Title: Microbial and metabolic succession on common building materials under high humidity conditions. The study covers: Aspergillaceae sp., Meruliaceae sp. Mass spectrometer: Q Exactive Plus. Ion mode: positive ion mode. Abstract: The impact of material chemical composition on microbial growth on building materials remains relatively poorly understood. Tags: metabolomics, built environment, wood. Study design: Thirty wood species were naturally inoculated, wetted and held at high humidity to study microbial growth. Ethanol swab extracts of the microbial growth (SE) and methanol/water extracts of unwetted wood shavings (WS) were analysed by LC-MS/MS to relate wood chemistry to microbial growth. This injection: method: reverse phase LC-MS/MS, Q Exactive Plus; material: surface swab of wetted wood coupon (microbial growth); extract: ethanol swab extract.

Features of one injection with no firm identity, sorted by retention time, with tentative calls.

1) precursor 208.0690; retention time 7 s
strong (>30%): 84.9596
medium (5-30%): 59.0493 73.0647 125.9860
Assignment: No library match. Formula: undetermined. Fragments with one fitting formula: 73.0647 C4H9O+, 59.0493 C3H7O+.

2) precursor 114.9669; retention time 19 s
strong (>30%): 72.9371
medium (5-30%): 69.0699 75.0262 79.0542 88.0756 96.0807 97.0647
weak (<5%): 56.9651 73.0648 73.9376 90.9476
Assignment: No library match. Formula: undetermined.

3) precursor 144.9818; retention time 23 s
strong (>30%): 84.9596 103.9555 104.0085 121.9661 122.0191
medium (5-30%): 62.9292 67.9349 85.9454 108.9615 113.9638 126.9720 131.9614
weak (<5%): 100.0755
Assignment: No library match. Formula: undetermined. Neutral losses: H2O to 126.9720, 2 H2O to 108.9615, C2H4O2 to 84.9596.

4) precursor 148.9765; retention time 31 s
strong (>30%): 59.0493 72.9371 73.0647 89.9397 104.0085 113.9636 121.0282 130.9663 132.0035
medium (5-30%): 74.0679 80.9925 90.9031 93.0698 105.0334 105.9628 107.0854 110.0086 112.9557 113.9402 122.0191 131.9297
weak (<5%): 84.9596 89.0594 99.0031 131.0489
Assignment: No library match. Formula: undetermined. Neutral losses: H2O to 130.9663, H2O + NH3 to 113.9402, 2 H2O to 112.9557.

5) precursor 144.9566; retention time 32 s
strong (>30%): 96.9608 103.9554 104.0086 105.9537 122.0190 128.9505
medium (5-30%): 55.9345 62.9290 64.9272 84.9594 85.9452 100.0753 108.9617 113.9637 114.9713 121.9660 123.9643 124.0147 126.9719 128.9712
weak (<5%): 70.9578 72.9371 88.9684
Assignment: Reads as inorganic or metal-containing ion. Estimated probability 0.80.

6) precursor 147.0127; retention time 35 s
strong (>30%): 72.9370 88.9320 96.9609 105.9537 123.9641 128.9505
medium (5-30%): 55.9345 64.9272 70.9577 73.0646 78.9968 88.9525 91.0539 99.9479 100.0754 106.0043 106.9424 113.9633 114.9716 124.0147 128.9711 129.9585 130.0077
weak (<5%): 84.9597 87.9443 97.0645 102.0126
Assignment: Reads as inorganic or metal-containing ion. Estimated probability 0.65.

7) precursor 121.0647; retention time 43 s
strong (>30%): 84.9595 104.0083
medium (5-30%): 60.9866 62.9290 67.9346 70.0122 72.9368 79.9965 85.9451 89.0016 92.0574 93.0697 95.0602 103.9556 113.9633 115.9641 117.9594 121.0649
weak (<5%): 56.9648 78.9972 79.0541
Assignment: The ion is C8H9O+. May be an in-source fragment. Some main peaks are unassigned, so the spectrum may be mixed.

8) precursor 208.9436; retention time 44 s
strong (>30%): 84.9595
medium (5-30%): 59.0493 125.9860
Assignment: Reads as inorganic or metal-containing ion. Estimated probability 0.80.

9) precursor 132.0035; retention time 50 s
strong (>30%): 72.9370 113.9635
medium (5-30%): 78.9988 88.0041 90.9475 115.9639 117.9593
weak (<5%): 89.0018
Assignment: Reads as inorganic or metal-containing ion. A better scan would help confirm this. Estimated probability 0.78.

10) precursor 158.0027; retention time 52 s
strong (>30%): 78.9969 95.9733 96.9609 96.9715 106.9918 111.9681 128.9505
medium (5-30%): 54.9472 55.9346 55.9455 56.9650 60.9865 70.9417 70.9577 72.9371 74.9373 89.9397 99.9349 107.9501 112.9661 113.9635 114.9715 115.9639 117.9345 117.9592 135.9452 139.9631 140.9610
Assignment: Reads as inorganic or metal-containing ion. Estimated probability 0.80.

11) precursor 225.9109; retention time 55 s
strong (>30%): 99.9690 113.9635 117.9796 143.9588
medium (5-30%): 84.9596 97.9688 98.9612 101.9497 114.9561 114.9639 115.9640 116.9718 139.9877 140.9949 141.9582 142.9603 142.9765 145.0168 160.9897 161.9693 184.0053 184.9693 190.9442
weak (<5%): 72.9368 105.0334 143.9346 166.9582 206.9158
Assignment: Reads as inorganic or metal-containing ion. Estimated probability 0.80.

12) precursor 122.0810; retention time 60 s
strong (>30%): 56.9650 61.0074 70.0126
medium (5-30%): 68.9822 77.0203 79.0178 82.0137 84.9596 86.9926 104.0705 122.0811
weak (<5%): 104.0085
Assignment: Ion formula probably C4H12NO3+. Another ion of the same compound would help confirm this. Some main peaks are unassigned, so the spectrum may be mixed.

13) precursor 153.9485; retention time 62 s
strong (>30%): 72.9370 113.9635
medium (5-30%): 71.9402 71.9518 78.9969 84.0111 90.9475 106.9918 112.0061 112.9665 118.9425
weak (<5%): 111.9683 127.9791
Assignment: Reads as inorganic or metal-containing ion. Estimated probability 0.80.

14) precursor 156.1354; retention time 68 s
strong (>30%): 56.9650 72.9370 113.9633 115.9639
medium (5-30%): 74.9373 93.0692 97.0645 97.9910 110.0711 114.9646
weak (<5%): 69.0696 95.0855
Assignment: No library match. Formula: undetermined.

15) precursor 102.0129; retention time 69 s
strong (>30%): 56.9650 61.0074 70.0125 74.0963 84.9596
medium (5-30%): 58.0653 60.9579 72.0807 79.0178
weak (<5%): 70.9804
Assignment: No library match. Formula: undetermined.

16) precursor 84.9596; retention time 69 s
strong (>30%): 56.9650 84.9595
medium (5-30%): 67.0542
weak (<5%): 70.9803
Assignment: Reads as inorganic or metal-containing ion. Estimated probability 0.80.

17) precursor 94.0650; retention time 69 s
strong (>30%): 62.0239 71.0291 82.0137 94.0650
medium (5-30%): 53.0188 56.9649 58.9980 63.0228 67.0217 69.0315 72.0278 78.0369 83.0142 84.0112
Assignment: Ion formula probably C6H8N+. This spectrum alone may not be enough to confirm it. Some main peaks are unassigned, so the spectrum may be mixed.

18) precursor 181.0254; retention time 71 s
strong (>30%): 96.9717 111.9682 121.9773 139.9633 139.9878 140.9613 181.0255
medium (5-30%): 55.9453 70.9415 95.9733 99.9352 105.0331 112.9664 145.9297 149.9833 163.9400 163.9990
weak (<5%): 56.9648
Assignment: Reads as inorganic or metal-containing ion. Estimated probability 0.80.

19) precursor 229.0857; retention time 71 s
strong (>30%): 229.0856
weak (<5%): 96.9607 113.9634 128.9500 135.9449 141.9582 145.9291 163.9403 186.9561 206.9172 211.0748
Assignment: Reads as inorganic or metal-containing ion. Estimated probability 0.80.
